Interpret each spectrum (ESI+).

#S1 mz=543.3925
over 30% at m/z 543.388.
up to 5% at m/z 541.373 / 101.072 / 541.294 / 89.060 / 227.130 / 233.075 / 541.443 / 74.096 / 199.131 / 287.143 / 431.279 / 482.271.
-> Low-mass fragments fit 89.060 C4H9O2+, 74.096 C4H12N+. RT 50.6 min.

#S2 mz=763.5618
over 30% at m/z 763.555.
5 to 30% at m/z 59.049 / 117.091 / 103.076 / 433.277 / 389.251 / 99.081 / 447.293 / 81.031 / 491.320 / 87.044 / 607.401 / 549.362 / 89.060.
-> Low-mass fragments fit 117.091 C6H13O2+, 103.076 C5H11O2+, 59.049 C3H7O+. RT 51.4 min.

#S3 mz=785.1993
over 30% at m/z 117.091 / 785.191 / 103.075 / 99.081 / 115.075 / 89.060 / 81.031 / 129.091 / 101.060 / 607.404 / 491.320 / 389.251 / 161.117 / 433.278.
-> Low-mass fragments fit 117.091 C6H13O2+, 103.075 C5H11O2+, 99.081 C6H11O+. RT 50.3 min.

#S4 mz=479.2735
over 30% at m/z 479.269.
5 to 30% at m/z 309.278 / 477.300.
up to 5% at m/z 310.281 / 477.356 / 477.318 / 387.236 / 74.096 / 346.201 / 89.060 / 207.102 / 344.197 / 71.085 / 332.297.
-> Low-mass fragments fit 89.060 C4H9O2+, 74.096 C4H12N+, 71.085 C5H11+. RT 51.2 min.

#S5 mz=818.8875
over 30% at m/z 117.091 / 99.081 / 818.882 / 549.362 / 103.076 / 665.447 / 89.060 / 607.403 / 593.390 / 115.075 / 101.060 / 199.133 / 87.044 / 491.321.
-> Low-mass fragments fit 117.091 C6H13O2+, 103.076 C5H11O2+, 99.081 C6H11O+. RT 51.4 min.

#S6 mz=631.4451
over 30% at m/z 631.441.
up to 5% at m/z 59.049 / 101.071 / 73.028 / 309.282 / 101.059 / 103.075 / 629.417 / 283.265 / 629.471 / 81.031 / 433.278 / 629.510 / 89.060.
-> Low-mass fragments fit 101.071 C4H9N2O+, 73.028 C3H5O2+, 59.049 C3H7O+. RT 50.4 min.

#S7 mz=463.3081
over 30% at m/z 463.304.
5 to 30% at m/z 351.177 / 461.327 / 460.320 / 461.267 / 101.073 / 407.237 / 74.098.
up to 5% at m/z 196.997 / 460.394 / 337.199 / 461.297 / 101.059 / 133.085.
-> Low-mass fragments fit 101.059 C5H9O2+. RT 51.7 min.

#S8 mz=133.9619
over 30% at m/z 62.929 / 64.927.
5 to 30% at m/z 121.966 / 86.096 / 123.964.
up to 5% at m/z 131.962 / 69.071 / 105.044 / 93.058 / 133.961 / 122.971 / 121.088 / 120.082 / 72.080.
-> Likely inorganic or metal-containing ion. RT 50.5 min.

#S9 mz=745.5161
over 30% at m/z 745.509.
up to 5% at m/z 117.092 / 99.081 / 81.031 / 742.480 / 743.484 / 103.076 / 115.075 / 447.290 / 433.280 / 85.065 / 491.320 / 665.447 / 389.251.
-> Low-mass fragments fit 115.075 C6H11O2+, 103.076 C5H11O2+, 85.065 C5H9O+. RT 50.8 min.

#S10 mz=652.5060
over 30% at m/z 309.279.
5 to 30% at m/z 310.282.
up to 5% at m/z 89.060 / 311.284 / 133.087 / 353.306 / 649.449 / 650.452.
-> [M+NH4]+ of C34H66O10; a weak lead is CCCCCCCCC=CCCCCCCCC(=O)OCCOCCOCCOCCOCCOCCOCCOCCO or something close to it. RT 51.0 min.
Structure candidates for C34H66O10 [M+NH4]+, most likely first: CCCCCCCCC=CCCCCCCCC(=O)OCCOCCOCCOCCOCCOCCOCCOCCO: 58%; something else: 42%

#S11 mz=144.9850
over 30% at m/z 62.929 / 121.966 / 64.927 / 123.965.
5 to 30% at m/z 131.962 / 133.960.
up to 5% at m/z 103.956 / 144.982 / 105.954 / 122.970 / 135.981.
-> Likely inorganic or metal-containing ion. RT 51.3 min.

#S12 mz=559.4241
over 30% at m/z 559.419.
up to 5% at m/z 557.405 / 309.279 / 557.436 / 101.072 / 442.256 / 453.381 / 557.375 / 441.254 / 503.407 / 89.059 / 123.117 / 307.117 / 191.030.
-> Low-mass fragments fit 123.117 C9H15+, 101.072 C4H9N2O+. RT 51.6 min.

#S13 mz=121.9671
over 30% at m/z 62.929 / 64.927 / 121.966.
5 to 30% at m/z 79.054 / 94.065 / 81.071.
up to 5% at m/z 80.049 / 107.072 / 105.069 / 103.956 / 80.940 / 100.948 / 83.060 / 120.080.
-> Likely inorganic or metal-containing ion. RT 51.3 min.

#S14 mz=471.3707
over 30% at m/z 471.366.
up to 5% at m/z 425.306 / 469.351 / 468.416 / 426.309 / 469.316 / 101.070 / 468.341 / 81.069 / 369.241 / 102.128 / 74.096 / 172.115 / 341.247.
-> Low-mass fragments fit 102.128 C6H16N+, 81.069 C6H9+, 74.096 C4H12N+. RT 51.7 min.

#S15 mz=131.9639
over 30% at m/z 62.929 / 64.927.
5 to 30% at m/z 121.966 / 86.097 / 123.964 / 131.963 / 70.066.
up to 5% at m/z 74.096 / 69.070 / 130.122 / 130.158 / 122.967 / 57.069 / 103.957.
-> Likely inorganic or metal-containing ion. RT 51.5 min.

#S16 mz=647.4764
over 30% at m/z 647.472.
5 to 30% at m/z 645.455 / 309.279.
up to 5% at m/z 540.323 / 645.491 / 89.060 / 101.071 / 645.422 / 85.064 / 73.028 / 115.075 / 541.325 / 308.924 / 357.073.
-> Low-mass fragments fit 115.075 C6H11O2+, 101.071 C4H9N2O+. RT 51.5 min.

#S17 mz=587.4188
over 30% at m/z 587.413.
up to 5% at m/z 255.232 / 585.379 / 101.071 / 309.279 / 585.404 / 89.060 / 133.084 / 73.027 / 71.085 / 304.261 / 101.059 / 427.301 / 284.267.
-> Low-mass fragments fit 101.071 C4H9N2O+, 89.060 C4H9O2+, 71.085 C5H11+. RT 50.5 min.

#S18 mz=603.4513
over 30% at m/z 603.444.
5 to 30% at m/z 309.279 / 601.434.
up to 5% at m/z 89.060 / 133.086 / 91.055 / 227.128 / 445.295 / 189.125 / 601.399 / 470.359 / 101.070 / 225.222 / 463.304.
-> Low-mass fragments fit 133.086 C6H13O3+, 91.055 C7H7+, 89.060 C4H9O2+. RT 51.5 min.

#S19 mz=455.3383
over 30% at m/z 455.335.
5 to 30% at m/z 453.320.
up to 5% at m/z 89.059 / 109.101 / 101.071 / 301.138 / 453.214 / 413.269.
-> No confident match or formula. RT 50.7 min.

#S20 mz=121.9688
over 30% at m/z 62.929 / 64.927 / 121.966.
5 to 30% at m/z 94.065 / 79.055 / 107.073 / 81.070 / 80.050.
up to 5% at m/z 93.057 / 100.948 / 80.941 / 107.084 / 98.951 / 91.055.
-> Unassigned. RT 51.5 min.

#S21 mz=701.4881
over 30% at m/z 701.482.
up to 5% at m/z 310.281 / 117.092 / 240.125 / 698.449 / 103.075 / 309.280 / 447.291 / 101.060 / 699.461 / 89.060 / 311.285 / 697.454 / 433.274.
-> Likely formula C36H70O11 ([M+Na]+, ion C36H70NaO11+). This ion alone may not settle the call. RT 50.8 min.

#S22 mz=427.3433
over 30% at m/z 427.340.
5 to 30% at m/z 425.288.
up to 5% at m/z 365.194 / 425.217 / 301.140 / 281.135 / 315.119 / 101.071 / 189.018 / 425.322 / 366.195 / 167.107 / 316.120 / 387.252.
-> Low-mass fragments fit 101.071 C4H9N2O+. RT 50.6 min.

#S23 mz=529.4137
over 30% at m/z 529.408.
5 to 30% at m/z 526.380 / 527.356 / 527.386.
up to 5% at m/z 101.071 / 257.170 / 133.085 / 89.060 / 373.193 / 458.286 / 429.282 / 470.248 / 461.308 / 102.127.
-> Low-mass fragments fit 101.071 C4H9N2O+, 89.060 C4H9O2+. RT 51.5 min.

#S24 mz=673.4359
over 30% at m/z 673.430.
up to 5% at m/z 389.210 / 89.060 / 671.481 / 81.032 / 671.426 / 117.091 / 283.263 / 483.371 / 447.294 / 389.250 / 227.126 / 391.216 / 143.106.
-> Ion formula C34H66KO10+; adduct and structure open. This ion alone may not settle the call. RT 50.9 min.

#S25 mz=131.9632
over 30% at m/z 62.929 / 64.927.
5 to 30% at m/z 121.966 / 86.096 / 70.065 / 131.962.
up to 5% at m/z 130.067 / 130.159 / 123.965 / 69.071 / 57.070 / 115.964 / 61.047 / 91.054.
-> Likely inorganic or metal-containing ion. RT 50.5 min.

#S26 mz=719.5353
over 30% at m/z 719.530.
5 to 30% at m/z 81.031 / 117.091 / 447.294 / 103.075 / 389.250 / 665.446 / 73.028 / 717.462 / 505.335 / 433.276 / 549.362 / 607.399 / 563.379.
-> Low-mass fragments fit 117.091 C6H13O2+, 103.075 C5H11O2+, 73.028 C3H5O2+. RT 51.7 min.

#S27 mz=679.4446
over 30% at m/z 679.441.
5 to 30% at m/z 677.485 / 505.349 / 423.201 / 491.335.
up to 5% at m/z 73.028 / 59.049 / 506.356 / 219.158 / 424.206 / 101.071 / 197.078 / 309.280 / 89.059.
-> Ion formula probably C36H64NaO10+. This spectrum alone may not be enough to confirm it. RT 51.7 min.

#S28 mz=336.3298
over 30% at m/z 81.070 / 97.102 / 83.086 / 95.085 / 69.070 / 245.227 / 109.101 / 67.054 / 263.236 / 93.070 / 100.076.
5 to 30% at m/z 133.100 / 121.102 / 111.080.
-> A weak lead: FA 22:2 amide, C22H41NO, [M+H]+. RT 51.2 min.

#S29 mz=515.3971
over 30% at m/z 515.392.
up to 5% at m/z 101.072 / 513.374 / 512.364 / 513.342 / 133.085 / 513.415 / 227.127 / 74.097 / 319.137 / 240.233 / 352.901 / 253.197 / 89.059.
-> Low-mass fragments fit 89.059 C4H9O2+, 74.097 C4H12N+. RT 51.7 min.

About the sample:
Mass spectrometer: maXis
Preparation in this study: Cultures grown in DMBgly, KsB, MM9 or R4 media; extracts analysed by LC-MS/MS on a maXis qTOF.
Run type: medium control
Medium: MM9
Dataset: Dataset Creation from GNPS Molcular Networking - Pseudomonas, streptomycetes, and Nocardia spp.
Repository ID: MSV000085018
